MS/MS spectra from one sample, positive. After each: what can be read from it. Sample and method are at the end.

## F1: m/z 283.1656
83.061 11 = C4H7N2+ / 84.082 2 = C5H10N+ loss of C9H13NO4 / 86.097 1 = C5H12N+ loss of C9H11NO4 / 88.113 1 = C5H14N+ loss of C9H9NO4 / 96.045 3 = C5H6NO+ loss of C9H17NO3 / 98.061 1 / 101.060 5 = C5H9O2+ loss of C9H14N2O2 / 116.071 1 = C5H10NO2+ loss of C9H13NO2 / 120.081 1 / 124.040 1 = C6H6NO2+ loss of C8H17NO2 / 130.087 1 = C6H12NO2+ loss of C8H11NO2 / 136.040 2 = C7H6NO2+ loss of C7H17NO2 / 137.046 2 / 140.071 1 = C7H10NO2+ loss of C7H13NO2 / 140.144 1 = C9H18N+ loss of C5H5NO4 / 152.032 14 / 154.084 10 / 160.076 1 / 165.103 1 = C9H13N2O+ loss of C5H10O3 / 170.043 3 / 177.103 1 / 183.113 18 = C9H15N2O2+ loss of C5H8O2 / 184.059 1 / 193.171 1 / 195.113 1 / 196.096 1 / 197.129 1 = C10H17N2O2+ loss of C4H6O2 / 213.124 1 = C10H17N2O3+ loss of C4H6O / 237.124 2 = C12H17N2O3+ loss of C2H6O / 238.105 2 / 247.105 2 / 251.139 2 = C13H19N2O3+ loss of CH4O / 265.117 7 / 265.155 1 = C14H21N2O3+ loss of H2O / 266.099 1 / 283.165 100 = precursor
-> Ion formula probably C14H23N2O4+. tR 2.3 min.

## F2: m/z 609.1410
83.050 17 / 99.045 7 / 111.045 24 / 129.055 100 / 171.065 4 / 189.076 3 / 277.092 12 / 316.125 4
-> Low-mass fragments fit 129.055 C6H9O3+, 111.045 C6H7O2+, 99.045 C5H7O2+, 83.050 C5H7O+. Formula candidates: C34H25O11+ (97% of fragment height); C22H29N2O18+ (97% of fragment height); C25H30NaO16+ (97% of fragment height). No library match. tR 1.7 min.

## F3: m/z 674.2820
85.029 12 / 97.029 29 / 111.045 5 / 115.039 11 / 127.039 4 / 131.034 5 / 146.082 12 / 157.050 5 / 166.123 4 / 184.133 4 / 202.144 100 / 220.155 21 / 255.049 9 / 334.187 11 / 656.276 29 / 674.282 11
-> Low-mass fragments fit 146.082 C6H12NO3+, 115.039 C5H7O3+, 97.029 C5H5O2+, 85.029 C4H5O2+. No confident formula. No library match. tR 2.0 min.

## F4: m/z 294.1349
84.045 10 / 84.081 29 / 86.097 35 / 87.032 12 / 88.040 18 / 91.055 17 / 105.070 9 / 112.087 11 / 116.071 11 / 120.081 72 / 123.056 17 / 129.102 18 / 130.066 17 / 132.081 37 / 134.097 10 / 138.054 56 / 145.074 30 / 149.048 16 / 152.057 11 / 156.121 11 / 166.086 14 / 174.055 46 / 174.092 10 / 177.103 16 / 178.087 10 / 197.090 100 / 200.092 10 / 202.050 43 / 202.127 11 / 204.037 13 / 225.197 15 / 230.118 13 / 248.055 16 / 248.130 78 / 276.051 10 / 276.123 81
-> Precursor loses CH2O2 to 248.130, C6H10O5 to 132.081, C8H13NO5 to 91.055. Low-mass fragments fit 134.097 C9H12N+, 132.081 C9H10N+, 130.066 C9H8N+, 129.102 C6H13N2O+, 120.081 C8H10N+, 116.071 C5H10NO2+, 112.087 C5H10N3+, 105.070 C8H9+, 91.055 C7H7+, 88.040 C3H6NO2+, 86.097 C5H12N+, 84.081 C5H10N+, 84.045 C4H6NO+. Possible markers: 130.066 (indole methylene), 120.081 (phenylalanine immonium), 91.055 (benzyl or tropylium). No confident formula. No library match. tR 2.1 min.

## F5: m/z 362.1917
84.045 21 = C4H6NO+ / 84.082 23 = C5H10N+ / 86.097 94 = C5H12N+ / 100.076 11 = C5H10NO+ / 101.072 4 / 102.056 14 = C4H8NO2+ / 110.072 5 = C5H8N3+ / 116.072 9 = C5H10NO2+ / 120.066 8 = C4H10NO3+ / 130.050 13 = C5H8NO3+ / 130.087 7 = C6H12NO2+ / 132.102 57 = C6H14NO2+ / 136.076 4 / 169.061 7 = C7H9N2O3+ loss of C8H19NO4 / 169.133 16 = C9H17N2O+ loss of C6H11NO6 / 172.097 5 = C8H14NO3+ loss of C7H14N2O4 / 185.092 15 = C8H13N2O3+ loss of C7H15NO4 / 187.144 42 = C9H19N2O2+ loss of C6H9NO5 / 197.129 4 / 203.103 7 = C8H15N2O4+ loss of C7H13NO3 / 213.087 8 = C9H13N2O4+ loss of C6H15NO3 / 215.139 76 = C10H19N2O3+ loss of C5H9NO4 / 215.161 4 / 219.117 4 / 231.098 38 = C9H15N2O5+ loss of C6H13NO2 / 233.150 100 = C10H21N2O4+ loss of C5H7NO3 / 233.171 5 / 243.134 6 = C11H19N2O4+ loss of C4H9NO3 / 257.082 4 / 259.166 11 = C12H23N2O4+ loss of C3H5NO3 / 262.107 4 / 265.080 5 / 316.167 6 / 326.175 6 / 339.053 6 / 344.185 7
-> Tentatively Glu-Thr-Ile, CCC(C)C(NC(=O)C(NC(=O)C(N)CCC(=O)O)C(C)O)C(=O)O or a related isomer (C15H27N3O7, [M+H]+). tR 2.1 min.
Ranked candidates for C15H27N3O7 [M+H]+: Glu-Thr-Ile, CCC(C)C(NC(=O)C(NC(=O)C(N)CCC(=O)O)C(C)O)C(=O)O: 7%; Glu-Thr-Leu, CC(C)CC(NC(=O)C(NC(=O)C(N)CCC(=O)O)C(C)O)C(=O)O: 5%; CCC(C)C(NC(=O)C(NC(=O)CCC(N)C(=O)O)C(C)O)C(=O)O (in silico): 5%; CC(C)CC(NC(=O)C(NC(=O)CCC(N)C(=O)O)C(C)O)C(=O)O (in silico): 3%; other: 80%

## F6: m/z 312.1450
84.081 6 = C5H10N+ / 85.029 4 / 86.097 4 / 87.032 4 / 91.055 9 = C7H7+ / 100.076 5 = C5H10NO+ / 116.071 29 = C5H10NO2+ loss of C10H12O4 / 120.081 26 = C8H10N+ loss of C7H12O6 / 130.065 13 = C9H8N+ loss of C6H14O6 / 132.081 15 = C9H10N+ loss of C6H12O6 / 144.081 4 = C10H10N+ loss of C5H12O6 / 145.074 16 / 150.078 5 / 162.091 4 = C10H12NO+ loss of C5H10O5 / 163.123 4 / 166.087 10 = C9H12NO2+ loss of C6H10O4 / 169.134 16 / 174.091 10 = C11H12NO+ loss of C4H10O5 / 178.087 7 = C10H12NO2+ loss of C5H10O4 / 190.087 3 / 197.129 18 / 212.107 7 = C14H14NO+ loss of CH8O5 / 213.124 100 / 222.171 3 / 230.116 5 / 248.128 62 = C14H18NO3+ loss of CH2O2 + H2O / 258.113 6 = C15H16NO3+ loss of 3 H2O / 266.139 9 = C14H20NO4+ loss of CH2O2 / 276.123 79 = C15H18NO4+ loss of 2 H2O / 294.134 86 = C15H20NO5+ loss of H2O / 295.165 16
-> Likely formula C15H21NO6 ([M+H]+, ion C15H22NO6+). tR 1.8 min.
Ranked candidates for C15H21NO6 [M+H]+: CC1OC(O)(CNC(Cc2ccccc2)C(=O)O)C(O)C1O (in silico): 13%; other: 87%

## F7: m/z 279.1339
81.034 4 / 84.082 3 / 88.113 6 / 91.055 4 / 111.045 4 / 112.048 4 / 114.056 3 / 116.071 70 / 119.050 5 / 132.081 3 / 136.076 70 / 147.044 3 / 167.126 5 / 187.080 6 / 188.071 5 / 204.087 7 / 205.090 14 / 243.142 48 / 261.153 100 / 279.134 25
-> Ion formula probably C14H19N2O4+. tR 2.1 min.

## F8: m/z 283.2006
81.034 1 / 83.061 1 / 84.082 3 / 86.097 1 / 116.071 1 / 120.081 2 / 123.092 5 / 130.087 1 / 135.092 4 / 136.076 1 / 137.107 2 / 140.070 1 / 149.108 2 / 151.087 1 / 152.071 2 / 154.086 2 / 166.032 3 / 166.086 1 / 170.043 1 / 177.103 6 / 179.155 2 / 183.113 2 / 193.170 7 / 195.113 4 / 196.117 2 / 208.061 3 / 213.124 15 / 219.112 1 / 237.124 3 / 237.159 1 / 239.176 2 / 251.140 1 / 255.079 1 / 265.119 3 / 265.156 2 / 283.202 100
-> Low-mass fragments fit 152.071 C8H10NO2+, 149.108 C9H13N2+, 137.107 C8H13N2+, 135.092 C8H11N2+, 130.087 C6H12NO2+, 123.092 C7H11N2+, 120.081 C8H10N+, 116.071 C5H10NO2+, 86.097 C5H12N+, 84.082 C5H10N+, 83.061 C4H7N2+, 81.034 C5H5O+. Possible markers: 84.082 (lysine or pipecolate immonium). No confident formula. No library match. tR 1.8 min.

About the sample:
Organism or sample type: Mus musculus
Mass spectrometer: Q Exactive
Preparation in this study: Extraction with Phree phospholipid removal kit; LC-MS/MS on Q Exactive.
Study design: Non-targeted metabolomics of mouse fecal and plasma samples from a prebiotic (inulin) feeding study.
Extract: Phree phospholipid removal kit
Treatment: inulin prebiotic
Material: feces
Project: Plasma and Fecal Samples
MassIVE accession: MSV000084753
